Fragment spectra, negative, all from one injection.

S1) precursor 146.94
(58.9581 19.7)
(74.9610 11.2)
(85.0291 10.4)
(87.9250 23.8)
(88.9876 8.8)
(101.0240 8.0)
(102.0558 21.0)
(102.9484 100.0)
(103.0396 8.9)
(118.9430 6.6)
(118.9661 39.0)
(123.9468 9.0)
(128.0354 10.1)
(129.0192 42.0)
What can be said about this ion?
Reads as inorganic or metal-containing ion. Retention time: 1.7 min. Energy setting: 30.

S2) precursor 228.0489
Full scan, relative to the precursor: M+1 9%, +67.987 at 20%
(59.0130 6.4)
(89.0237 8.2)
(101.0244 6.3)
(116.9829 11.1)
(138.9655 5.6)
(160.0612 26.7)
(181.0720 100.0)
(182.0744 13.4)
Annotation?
Low-mass fragments fit 160.0612 C6H10NO4-, 101.0244 C4H5O3-. No confident formula. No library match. Retention time: 1.7 min. Energy setting: 30.

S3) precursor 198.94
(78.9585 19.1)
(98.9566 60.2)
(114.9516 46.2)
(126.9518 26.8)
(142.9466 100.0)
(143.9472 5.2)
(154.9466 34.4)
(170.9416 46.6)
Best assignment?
Reads as inorganic or metal-containing ion. Retention time: 1.7 min. Energy setting: 30.

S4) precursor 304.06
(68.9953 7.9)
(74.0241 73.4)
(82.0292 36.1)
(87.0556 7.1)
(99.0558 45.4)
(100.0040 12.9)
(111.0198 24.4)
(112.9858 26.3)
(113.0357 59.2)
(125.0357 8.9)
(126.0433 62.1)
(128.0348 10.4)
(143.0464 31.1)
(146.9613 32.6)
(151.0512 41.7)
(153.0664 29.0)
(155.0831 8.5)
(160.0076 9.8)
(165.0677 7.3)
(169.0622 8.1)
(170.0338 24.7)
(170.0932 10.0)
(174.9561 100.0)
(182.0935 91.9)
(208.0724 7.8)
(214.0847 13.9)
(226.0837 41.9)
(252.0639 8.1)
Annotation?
Low-mass fragments fit 170.0932 C7H12N3O2-, 153.0664 C7H9N2O2-, 143.0464 C5H7N2O3-, 128.0348 C5H6NO3-, 125.0357 C5H5N2O2-, 113.0357 C4H5N2O2-, 111.0198 C4H3N2O2-, 100.0040 C3H2NO3-, 99.0558 C4H7N2O-, 82.0292 C4H4NO-. No confident formula. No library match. Retention time: 1.7 min. Energy setting: 30.

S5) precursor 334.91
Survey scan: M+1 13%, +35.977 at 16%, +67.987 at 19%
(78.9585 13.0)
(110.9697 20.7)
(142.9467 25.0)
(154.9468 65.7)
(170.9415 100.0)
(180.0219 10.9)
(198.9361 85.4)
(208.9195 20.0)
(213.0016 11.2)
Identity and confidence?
Reads as inorganic or metal-containing ion. Retention time: 1.7 min. Energy setting: 30.

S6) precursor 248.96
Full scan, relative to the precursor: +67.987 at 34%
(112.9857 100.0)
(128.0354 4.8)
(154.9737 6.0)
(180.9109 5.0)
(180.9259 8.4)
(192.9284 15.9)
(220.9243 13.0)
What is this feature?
Reads as inorganic or metal-containing ion. Retention time: 1.7 min. Energy setting: 30.

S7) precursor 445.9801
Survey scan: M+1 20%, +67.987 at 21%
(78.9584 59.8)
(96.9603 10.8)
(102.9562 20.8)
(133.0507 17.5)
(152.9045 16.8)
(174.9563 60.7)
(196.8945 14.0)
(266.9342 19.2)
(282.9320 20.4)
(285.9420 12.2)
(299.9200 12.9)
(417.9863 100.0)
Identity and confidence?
Reads as inorganic or metal-containing ion. Retention time: 1.8 min. Energy setting: 30.

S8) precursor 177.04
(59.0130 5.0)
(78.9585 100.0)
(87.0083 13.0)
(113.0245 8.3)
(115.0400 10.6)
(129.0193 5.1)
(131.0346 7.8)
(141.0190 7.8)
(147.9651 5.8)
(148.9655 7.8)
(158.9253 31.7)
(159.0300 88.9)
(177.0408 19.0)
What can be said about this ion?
Low-mass fragments fit 159.0300 C6H7O5-, 131.0346 C5H7O4-, 129.0193 C5H5O4-, 115.0400 C5H7O3-, 113.0245 C5H5O3-, 87.0083 C3H3O3-. No confident formula. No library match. The spectrum may be mixed. Retention time: 1.8 min. Energy setting: 30.

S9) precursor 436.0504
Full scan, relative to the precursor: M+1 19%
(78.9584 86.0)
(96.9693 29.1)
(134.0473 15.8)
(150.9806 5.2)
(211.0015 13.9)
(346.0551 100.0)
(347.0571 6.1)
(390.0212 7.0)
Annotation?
Low-mass fragments fit 134.0473 C5H4N5-. Possible markers: 134.0473 (deprotonated adenine). No confident formula. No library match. Retention time: 1.8 min. Energy setting: 30.

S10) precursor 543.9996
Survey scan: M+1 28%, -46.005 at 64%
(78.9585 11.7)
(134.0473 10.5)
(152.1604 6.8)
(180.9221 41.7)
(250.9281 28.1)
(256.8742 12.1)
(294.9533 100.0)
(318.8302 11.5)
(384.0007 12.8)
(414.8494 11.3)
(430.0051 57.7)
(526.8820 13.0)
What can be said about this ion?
Reads as inorganic or metal-containing ion. Retention time: 1.8 min. Energy setting: 30.

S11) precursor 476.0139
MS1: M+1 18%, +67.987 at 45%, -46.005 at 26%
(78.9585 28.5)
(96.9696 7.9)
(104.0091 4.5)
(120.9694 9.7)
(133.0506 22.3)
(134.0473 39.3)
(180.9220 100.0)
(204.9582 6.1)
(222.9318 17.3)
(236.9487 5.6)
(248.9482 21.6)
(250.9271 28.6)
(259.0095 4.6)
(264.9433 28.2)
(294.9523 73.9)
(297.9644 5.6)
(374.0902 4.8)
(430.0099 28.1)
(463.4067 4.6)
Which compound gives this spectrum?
Reads as inorganic or metal-containing ion. Retention time: 1.8 min. Energy setting: 30.

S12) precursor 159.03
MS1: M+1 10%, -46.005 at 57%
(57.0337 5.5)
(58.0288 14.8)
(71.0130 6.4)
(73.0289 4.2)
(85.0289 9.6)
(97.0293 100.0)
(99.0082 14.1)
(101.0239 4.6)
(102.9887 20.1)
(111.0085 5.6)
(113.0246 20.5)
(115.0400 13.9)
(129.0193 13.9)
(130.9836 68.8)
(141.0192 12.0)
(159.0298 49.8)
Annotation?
Low-mass fragments fit 141.0192 C6H5O4-, 129.0193 C5H5O4-, 115.0400 C5H7O3-, 113.0246 C5H5O3-, 111.0085 C5H3O3-, 99.0082 C4H3O3-, 97.0293 C5H5O2-, 85.0289 C4H5O2-. Possible markers: 113.0246 (hexuronic acid or hexose fragment). No confident formula. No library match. Retention time: 1.8 min. Energy setting: 30.

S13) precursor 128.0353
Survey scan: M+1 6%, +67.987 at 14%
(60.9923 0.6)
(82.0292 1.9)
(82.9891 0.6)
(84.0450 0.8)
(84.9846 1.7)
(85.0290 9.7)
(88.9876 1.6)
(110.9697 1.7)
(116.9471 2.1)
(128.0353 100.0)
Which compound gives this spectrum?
Low-mass fragments fit 85.0290 C4H5O2-, 84.0450 C4H6NO-, 82.0292 C4H4NO-. No confident formula. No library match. Retention time: 1.9 min. Energy setting: 30.

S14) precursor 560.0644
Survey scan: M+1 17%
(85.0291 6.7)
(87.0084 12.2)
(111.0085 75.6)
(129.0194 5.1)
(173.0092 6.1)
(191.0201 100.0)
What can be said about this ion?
Low-mass fragments fit 173.0092 C6H5O6-, 129.0194 C5H5O4-, 111.0085 C5H3O3-, 87.0084 C3H3O3-, 85.0291 C4H5O2-. No confident formula. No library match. Retention time: 1.9 min. Energy setting: 30.

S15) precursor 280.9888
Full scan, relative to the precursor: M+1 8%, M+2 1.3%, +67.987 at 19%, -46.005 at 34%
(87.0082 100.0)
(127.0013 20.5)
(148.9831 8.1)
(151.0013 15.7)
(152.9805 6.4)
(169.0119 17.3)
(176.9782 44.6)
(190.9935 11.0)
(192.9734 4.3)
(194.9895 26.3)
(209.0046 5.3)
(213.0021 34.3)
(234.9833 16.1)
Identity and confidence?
No confident formula. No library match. Retention time: 1.9 min. Energy setting: 30.

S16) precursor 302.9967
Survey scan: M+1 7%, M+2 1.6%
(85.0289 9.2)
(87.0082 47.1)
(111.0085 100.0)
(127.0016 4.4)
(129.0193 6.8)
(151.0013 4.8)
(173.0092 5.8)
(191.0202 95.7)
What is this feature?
Low-mass fragments fit 173.0092 C6H5O6-, 87.0082 C3H3O3-, 85.0289 C4H5O2-. No confident formula. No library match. Retention time: 1.9 min. Energy setting: 30.

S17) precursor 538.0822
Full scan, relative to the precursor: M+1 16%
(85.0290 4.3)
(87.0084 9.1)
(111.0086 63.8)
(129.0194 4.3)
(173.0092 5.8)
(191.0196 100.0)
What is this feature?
Low-mass fragments fit 173.0092 C6H5O6-, 111.0086 C5H3O3-, 87.0084 C3H3O3-. No confident formula. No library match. Retention time: 1.9 min. Energy setting: 30.

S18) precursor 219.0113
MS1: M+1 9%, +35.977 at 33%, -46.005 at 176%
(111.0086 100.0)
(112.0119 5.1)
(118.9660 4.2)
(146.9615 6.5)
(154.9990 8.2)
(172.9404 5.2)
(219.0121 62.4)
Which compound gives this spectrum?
No confident formula. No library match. Retention time: 1.9 min. Energy setting: 30.

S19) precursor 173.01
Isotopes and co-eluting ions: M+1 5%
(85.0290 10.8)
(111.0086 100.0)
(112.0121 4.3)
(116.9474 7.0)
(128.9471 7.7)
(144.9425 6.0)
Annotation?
Low-mass fragments fit 111.0086 C5H3O3-, 85.0290 C4H5O2-. No confident formula. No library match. Retention time: 1.9 min. Energy setting: 30.

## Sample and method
Source: Zea mays
MS platform: Thermo Q Exactive Orbitrap
Treatment: control temperature (normal day / normal night)
Time: 16 days after pollination
Method: negative mode
Material: Maize kernel
This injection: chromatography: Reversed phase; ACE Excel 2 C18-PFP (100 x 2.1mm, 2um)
Study: 2014 Biotron Experiment Metabolites
Accession: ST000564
